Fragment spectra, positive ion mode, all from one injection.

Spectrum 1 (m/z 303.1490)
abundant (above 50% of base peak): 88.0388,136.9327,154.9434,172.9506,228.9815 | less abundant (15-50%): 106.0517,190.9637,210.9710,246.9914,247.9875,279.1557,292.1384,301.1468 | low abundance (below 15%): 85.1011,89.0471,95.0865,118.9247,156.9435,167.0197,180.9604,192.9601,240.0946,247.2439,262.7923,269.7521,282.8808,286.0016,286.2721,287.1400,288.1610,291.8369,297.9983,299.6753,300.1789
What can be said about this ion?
Fragments with one fitting formula: 95.0865 C7H11+, 88.0388 C3H6NO2+, 85.1011 C6H13+. RT = 8.0 min

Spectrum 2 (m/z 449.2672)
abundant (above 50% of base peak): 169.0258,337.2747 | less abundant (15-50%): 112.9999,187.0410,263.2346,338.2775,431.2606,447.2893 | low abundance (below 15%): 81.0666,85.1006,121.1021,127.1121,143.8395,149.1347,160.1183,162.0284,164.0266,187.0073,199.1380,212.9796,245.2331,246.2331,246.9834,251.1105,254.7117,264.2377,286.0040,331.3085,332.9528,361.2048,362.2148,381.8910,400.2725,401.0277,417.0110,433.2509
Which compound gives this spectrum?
Tentative composition C22H42O7P+. A better scan would help confirm this. Confidence 0.72. RT = 7.8 min.
Fragment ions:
  85.1006: C6H13+
  112.9999: CH6O4P+
  121.1021: C9H13+
  127.1121: C8H15O+
  169.0258: C4H10O5P+
  337.2747: C21H37O3+
Structure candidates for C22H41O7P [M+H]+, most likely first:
  CCCCCC=CCC=CCCCCCCCC(=O)OCC(O)COP(=O)(O)OC, p=0.29
  something else, p=0.71

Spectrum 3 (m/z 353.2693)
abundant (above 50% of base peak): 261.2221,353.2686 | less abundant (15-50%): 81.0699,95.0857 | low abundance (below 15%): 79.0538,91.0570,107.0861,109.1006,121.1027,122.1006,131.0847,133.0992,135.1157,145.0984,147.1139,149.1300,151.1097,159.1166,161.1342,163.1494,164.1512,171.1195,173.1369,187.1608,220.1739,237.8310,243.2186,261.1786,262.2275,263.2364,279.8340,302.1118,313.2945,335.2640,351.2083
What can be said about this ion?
Ion C21H37O4+, likely [M+H]+ of C21H36O4; structure open. A better scan would help confirm this. Confidence 0.87. RT = 8.3 min.
Fragment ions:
  79.0538: C6H7+
  81.0699: C6H9+
  95.0857: C7H11+
  107.0861: C8H11+
  109.1006: C8H13+
  159.1166: C12H15+
  163.1494: C12H19+
  261.2221: C18H29O+ loss of C3H8O3
  263.2364: C18H31O+ loss of C3H6O3
  353.2686: C21H37O4+ precursor

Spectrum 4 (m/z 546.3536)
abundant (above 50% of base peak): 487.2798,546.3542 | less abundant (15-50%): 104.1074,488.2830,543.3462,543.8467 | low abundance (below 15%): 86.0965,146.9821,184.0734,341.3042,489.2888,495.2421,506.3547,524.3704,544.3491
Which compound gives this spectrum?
Likely the lipid LPC 18:0 (C26H54NO7P, [M+Na]+). Confidence 0.86. RT = 8.2 min.
Fragment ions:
  86.0965: C5H12N+
  104.1074: C5H14NO+
  146.9821: C2H5NaO4P+
  341.3042: C21H41O3+
  487.2798: C23H45NaO7P+ loss of C3H9N
  546.3542: C26H54NNaO7P+ precursor

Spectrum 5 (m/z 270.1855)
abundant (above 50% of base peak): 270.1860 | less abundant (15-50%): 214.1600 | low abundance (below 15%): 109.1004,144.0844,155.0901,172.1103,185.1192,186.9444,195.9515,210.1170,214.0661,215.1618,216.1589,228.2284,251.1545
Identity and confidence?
Composition C18H24NO+; not identified further. A better scan would help confirm this. Confidence 0.95. RT = 8.0 min.
Fragment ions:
  214.1600: C15H20N+ loss of C3H4O
  270.1860: C18H24NO+ precursor

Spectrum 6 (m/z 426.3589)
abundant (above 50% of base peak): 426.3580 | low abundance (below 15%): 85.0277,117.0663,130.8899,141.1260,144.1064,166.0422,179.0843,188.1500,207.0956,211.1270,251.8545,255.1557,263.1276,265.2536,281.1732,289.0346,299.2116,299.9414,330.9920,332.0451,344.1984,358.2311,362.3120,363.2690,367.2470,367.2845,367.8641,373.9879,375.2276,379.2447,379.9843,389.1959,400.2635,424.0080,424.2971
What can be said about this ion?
Tentative composition C25H48NO4+. A better scan would help confirm this. RT = 7.9 min

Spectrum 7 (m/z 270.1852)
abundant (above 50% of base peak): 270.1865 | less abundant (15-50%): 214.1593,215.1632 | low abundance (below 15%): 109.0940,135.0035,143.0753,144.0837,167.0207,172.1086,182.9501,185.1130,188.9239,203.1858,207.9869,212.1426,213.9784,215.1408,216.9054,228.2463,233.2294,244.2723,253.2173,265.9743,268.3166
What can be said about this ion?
Ion C18H24NO+, likely [M+H]+ of C18H23NO; structure open. RT = 7.9 min

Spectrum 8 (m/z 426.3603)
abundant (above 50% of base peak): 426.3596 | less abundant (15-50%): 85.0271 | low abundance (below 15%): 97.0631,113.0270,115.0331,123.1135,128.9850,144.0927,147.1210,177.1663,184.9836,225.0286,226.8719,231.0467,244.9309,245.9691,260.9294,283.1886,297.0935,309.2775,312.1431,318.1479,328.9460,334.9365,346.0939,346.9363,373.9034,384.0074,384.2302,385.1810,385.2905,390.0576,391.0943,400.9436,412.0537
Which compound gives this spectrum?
Composition C25H48NO4+; not identified further. A better scan would help confirm this. RT = 7.9 min

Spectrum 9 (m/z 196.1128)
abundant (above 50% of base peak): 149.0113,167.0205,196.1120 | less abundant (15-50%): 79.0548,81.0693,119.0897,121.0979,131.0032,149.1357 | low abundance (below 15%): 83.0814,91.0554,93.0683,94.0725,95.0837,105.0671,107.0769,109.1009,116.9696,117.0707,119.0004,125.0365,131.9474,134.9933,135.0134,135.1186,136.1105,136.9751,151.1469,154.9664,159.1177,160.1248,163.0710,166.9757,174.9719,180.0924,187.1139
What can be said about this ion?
Tentative composition C14H14N+. May be an in-source fragment. Some main peaks are unassigned, so the spectrum may be mixed. RT = 8.2 min

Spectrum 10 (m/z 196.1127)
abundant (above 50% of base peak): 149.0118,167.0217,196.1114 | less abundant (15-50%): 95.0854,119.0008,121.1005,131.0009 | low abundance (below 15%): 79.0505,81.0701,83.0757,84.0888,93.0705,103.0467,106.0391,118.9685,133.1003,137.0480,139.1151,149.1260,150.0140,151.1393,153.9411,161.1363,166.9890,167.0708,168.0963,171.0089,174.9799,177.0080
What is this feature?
Tentative composition C14H14N+. May be an in-source fragment. Some main peaks are unassigned, so the spectrum may be mixed. RT = 8.2 min

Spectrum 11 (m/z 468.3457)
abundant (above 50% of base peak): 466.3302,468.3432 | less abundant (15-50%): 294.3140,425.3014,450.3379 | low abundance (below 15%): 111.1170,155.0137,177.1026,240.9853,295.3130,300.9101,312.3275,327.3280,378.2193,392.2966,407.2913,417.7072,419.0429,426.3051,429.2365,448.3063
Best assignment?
Composition C23H51NO6P+; not identified further. A better scan would help confirm this. RT = 8.3 min

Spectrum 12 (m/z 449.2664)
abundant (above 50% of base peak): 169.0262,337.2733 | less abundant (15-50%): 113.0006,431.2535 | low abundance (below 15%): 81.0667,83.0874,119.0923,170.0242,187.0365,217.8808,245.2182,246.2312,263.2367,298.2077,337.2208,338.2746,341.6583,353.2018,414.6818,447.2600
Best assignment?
Tentatively CCCCCC=CCC=CCCCCCCCC(=O)OCC(O)COP(=O)(O)OC or a related isomer (C22H41O7P, [M+H]+). Class: Glycerophospholipids. Confidence 0.52. RT = 7.8 min.
Fragment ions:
  113.0006: CH6O4P+
  169.0262: C4H10O5P+
  187.0365: C4H12O6P+
  263.2367: C18H31O+
  337.2733: C21H37O3+
Structure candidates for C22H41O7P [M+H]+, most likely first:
  CCCCCC=CCC=CCCCCCCCC(=O)OCC(O)COP(=O)(O)OC, p=0.48
  CCCCCC=CCC=CCCCCCCCC(=O)OC(CO)COP(=O)(O)OC (in silico), p=0.05
  something else, p=0.47

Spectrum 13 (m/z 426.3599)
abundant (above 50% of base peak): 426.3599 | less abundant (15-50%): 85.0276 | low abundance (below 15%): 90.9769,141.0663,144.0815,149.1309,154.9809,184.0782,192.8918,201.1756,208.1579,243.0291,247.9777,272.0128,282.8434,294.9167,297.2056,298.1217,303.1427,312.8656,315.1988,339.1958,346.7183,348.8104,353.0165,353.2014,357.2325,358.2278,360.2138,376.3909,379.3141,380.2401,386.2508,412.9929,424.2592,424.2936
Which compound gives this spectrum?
Composition C25H48NO4+; not identified further. A better scan would help confirm this. RT = 7.9 min

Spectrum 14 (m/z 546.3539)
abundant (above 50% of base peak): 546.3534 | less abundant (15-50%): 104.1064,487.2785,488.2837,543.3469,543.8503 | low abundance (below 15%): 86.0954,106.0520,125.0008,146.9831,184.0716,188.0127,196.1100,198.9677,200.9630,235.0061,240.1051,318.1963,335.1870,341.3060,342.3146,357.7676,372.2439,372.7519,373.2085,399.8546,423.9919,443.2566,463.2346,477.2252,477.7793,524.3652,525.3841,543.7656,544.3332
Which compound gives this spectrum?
Likely the lipid LPC 18:0 (C26H54NO7P, [M+Na]+). Confidence 0.82. RT = 8.2 min.
Fragment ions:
  104.1064: C5H14NO+
  341.3060: C21H41O3+
  487.2785: C23H45NaO7P+ loss of C3H9N
  546.3534: C26H54NNaO7P+ precursor

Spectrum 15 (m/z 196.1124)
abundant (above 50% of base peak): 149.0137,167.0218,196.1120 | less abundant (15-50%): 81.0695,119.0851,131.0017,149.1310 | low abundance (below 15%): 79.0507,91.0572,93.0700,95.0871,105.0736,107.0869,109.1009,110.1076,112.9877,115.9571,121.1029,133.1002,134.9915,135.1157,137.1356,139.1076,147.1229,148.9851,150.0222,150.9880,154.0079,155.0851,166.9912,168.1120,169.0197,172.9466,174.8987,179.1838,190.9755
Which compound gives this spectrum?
Fragments with one fitting formula: 155.0851 C12H11+. RT = 8.3 min

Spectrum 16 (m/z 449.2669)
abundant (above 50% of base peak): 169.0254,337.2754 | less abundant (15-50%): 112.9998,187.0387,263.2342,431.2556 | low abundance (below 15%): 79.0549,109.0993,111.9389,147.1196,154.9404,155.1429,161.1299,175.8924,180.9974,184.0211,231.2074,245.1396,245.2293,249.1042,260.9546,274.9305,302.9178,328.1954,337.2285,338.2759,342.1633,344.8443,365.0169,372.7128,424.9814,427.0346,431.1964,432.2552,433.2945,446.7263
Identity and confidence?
Tentatively CCCCCC=CCC=CCCCCCCCC(=O)OCC(O)COP(=O)(O)OC or a related isomer (C22H41O7P, [M+H]+). A better scan would help confirm this. Confidence 0.65. RT = 7.9 min.
Fragment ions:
  79.0549: C6H7+
  112.9998: CH6O4P+
  155.1429: C10H19O+
  187.0387: C11H7O3+
  337.2754: C21H37O3+
  431.2556: C22H40O6P+ loss of H2O
Structure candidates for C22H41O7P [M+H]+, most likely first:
  CCCCCC=CCC=CCCCCCCCC(=O)OCC(O)COP(=O)(O)OC, p=0.65
  something else, p=0.35

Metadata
Source: Mus musculus
MS platform: maXis
Study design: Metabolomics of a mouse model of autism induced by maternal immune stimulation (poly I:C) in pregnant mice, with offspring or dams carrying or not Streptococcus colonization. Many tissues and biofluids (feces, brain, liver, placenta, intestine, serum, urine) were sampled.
Sample: treatment: saline, Streptococcus; material: small intestine
Data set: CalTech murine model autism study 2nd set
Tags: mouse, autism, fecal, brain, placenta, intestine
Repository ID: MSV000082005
